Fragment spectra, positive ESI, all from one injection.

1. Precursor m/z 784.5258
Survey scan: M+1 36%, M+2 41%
56.1513/3 62.2197/4 62.4599/3 67.1883/4 68.2668/3 86.0960/7[C5H12N+] 126.6595/4 184.0733/100[C5H15NO4P+] 283.5790/4 739.8725/4
Assignment: A weak lead: PC 38:8, C46H76NO8P, [M+H-H2O]+. (p = 0.64). Retention time: 906 s.

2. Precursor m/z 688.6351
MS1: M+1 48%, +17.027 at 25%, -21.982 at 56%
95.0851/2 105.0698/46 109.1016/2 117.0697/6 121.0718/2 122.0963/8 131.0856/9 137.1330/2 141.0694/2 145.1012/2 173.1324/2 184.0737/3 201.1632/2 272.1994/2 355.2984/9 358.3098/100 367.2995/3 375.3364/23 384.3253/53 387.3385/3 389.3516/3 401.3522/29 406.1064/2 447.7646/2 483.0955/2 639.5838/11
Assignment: Low-mass fragments fit 131.0856 C10H11+, 122.0963 C8H12N+, 117.0697 C9H9+, 105.0698 C8H9+. Formula: undetermined. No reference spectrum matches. Retention time: 968 s.

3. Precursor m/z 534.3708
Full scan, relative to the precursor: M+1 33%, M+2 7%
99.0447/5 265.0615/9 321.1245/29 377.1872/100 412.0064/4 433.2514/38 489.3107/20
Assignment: Candidate ion formulas, none certain: C31H53NO4P+ (score 0.75, explains 87%). If right, neutral C31H52NO4P, [M+H]+. Under C31H53NO4P+: peaks explained: 489.3107 C29H46O4P+, 433.2514 C25H38O4P+, 377.1872 C21H30O4P+, 321.1245 C17H22O4P+, 265.0615 C13H14O4P+. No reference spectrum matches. Retention time: 771 s.

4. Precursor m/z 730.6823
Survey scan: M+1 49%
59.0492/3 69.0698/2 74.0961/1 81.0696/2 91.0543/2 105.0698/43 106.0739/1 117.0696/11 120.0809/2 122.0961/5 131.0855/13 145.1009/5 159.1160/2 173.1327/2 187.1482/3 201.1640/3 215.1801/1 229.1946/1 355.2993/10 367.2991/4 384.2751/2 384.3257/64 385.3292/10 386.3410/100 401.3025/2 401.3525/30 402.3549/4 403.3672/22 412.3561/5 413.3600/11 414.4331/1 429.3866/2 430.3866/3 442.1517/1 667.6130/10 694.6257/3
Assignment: Low-mass fragments fit 145.1009 C11H13+, 131.0855 C10H11+, 122.0961 C8H12N+, 117.0696 C9H9+, 105.0698 C8H9+. Candidate ion formulas, none certain: C44H93NO4P+ (score 0.30, explains 74%); C46H88N3O3+ (score 0.09, explains 89%). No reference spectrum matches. Retention time: 901 s.

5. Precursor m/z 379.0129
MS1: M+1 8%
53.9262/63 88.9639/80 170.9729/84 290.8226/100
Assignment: Reads as inorganic or metal-containing ion. (p = 0.65). Retention time: 811 s.

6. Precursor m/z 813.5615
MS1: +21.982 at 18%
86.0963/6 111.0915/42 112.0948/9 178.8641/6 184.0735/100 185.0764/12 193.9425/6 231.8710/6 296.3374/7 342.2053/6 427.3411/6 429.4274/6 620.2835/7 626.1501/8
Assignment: Low-mass fragments fit 111.0915 C6H11N2+, 86.0963 C5H12N+. Formula: undetermined. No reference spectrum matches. Retention time: 928 s.

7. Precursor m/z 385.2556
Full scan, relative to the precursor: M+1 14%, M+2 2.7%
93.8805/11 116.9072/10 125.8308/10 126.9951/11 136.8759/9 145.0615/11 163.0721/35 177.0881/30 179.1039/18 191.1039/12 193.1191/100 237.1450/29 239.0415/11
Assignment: Formula: undetermined. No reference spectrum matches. Retention time: 136 s.

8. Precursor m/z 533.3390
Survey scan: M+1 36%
57.0699/17[C4H9+] 72.8790/6 149.0962/40[C10H13O+] 177.8934/8 267.0414/24[C12H12O5P+] 273.8308/7 323.1028/72[C16H20O5P+] 346.9431/7 379.1661/100[C20H28O5P+] 435.2307/42[C24H36O5P+ (loss of C7H14)]
Assignment: Ion C31H50O5P+, likely [M+H]+ of C31H49O5P; structure open. (p = 0.73). Retention time: 849 s.

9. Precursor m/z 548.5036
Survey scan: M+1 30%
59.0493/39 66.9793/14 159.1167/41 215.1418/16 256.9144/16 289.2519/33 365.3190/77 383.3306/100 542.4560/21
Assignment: Low-mass fragments fit 159.1167 C12H15+, 59.0493 C3H7O+. Candidate ion formulas, none certain: C35H66NO3+ (score 0.20, explains 34%). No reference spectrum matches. Retention time: 898 s.

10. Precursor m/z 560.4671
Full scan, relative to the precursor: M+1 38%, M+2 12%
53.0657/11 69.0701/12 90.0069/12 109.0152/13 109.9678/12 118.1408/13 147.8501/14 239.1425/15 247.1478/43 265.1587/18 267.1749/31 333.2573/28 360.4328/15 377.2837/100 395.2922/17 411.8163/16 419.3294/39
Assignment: Low-mass fragments fit 69.0701 C5H9+. Candidate ion formulas, none certain: C35H62NO4+ (score 0.39, explains 35%). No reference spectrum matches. Retention time: 761 s.

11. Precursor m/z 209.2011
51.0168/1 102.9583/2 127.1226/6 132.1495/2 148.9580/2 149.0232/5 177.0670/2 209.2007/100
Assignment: Low-mass fragments fit 127.1226 C7H15N2+. Formula: undetermined. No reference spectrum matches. Retention time: 866 s.

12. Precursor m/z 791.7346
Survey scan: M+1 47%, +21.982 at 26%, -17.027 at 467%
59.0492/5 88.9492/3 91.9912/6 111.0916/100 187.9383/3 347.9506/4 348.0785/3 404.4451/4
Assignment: Low-mass fragments fit 111.0916 C6H11N2+, 59.0492 C3H7O+. Formula: undetermined. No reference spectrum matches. Retention time: 938 s.

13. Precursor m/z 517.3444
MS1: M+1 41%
59.9269/5 79.9357/6 89.0200/6 121.9060/6 251.0461/25[C12H12O4P+] 307.1087/57[C16H20O4P+] 313.7008/6 334.8222/7 363.1271/5 363.1707/100[C20H28O4P+] 363.2129/10 419.2346/21[C24H36O4P+ (loss of C7H14)]
Assignment: Tentative composition C31H50O4P+. (p = 0.59). Retention time: 852 s.
Ranked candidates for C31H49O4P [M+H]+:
12% CC(C)OP(=O)(Oc1ccc(C(C)(C)C)cc1C(C)(C)C)Oc1ccc(C(C)(C)C)cc1C(C)(C)C (in silico)
88% something else

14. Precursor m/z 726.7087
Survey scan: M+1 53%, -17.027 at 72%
89.9722/3 100.1120/35[C6H14N+] 105.0693/3 117.1385/8[C6H17N2+] 127.9211/3 130.8740/2 131.0385/3 345.1231/3 364.3565/25[C24H46NO+] 381.3833/100[C24H49N2O+] 384.3261/5[C26H42NO+] 645.6285/68[C42H81N2O2+ (loss of C2H11NO2)] 645.7341/6
Assignment: Tentative composition C44H92N3O4+. This ion alone may not settle the call. (p = 0.81). Retention time: 936 s.

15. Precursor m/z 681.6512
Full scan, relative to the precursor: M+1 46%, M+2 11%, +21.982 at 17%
65.9392/4 77.9406/4 100.1120/43[C6H14N+] 117.1385/7[C6H17N2+] 121.1594/5 314.0055/6 364.3568/21[C24H46NO+] 381.3829/100[C24H49N2O+] 645.6295/50[C42H81N2O2+ (loss of 2 H2O)]
Assignment: Tentatively CCCCCCC(O)CCCCCCCCCCC(=O)NCCCCCCNC(=O)CCCCCCCCCCC(O)CCCCCC or a related isomer (C42H84N2O4, [M+H]+). Likely class: Fatty Acyls. (p = 0.51). Retention time: 417 s.
Ranked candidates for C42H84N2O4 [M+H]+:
51% CCCCCCC(O)CCCCCCCCCCC(=O)NCCCCCCNC(=O)CCCCCCCCCCC(O)CCCCCC
49% something else

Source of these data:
Sample origin: Homo sapiens
MS platform: Thermo Q Exactive Orbitrap
Time: 24 hours
Material: lung cancer cells
Method: reversed phase C30, positive mode
Treatment: 13C3 serine tracer
Genotype: wild type
Strain: A549
Study: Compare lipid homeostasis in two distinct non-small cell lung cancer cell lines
